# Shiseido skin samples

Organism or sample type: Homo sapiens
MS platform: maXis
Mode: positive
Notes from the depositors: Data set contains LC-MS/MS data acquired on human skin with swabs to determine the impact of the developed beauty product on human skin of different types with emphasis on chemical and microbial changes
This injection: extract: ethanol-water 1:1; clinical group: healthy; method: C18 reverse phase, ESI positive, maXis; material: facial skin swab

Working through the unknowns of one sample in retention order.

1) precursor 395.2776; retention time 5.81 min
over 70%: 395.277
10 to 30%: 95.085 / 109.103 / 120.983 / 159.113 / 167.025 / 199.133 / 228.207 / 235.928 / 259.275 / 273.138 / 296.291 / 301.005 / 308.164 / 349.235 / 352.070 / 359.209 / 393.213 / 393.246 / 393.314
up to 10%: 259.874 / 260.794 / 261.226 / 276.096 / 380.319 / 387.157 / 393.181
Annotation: Losses from the precursor: C2H6O to 349.235. Fragments with one fitting formula: 109.103 C8H13+.

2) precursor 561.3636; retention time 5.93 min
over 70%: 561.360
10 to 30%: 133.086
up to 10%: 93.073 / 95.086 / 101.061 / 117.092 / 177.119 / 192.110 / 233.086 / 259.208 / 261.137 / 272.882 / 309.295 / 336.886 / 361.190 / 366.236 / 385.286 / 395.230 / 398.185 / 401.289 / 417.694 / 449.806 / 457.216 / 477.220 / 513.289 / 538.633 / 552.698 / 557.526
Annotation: Fragments with one fitting formula: 95.086 C7H11+.

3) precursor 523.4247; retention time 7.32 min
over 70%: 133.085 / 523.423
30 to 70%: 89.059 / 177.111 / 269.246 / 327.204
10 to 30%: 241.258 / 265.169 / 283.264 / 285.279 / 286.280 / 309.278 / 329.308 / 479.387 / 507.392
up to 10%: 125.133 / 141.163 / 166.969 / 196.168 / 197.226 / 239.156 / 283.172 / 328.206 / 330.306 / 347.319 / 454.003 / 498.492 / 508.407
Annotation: Fragments with one fitting formula: 141.163 C10H21+, 125.133 C9H17+, 89.059 C4H9O2+. Commonly read as 89.059 (polyethylene glycol unit), though other structures fit.

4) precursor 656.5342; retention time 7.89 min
over 70%: 656.532 [C34H74NO10+ precursor]
10 to 30%: 133.085 / 639.511 [C34H71O10+]
up to 10%: 90.064 / 117.098 / 125.133 [C9H17+] / 134.092 / 169.192 / 175.096 [C8H15O4+] / 177.116 / 183.032 / 193.112 / 221.147 / 277.055 / 312.308 / 313.325 / 339.265 [C24H35O+] / 351.127 / 357.342 / 381.273 / 415.259 / 515.366 / 551.389 / 563.337 / 598.128 / 640.502 [C33H70NO10+] / 640.627 / 641.497
Annotation: Composition C34H74NO10+; not identified further. Likely class: Organooxygen compounds. A better scan would help confirm this.

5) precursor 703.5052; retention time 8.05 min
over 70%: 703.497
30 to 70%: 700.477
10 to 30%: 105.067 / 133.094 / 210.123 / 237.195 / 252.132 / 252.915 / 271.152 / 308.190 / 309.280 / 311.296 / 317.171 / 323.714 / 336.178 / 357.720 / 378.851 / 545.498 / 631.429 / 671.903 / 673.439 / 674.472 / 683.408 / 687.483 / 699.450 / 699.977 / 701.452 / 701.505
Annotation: Tentative composition C36H72NaO11+. Another ion of the same compound would help confirm this.
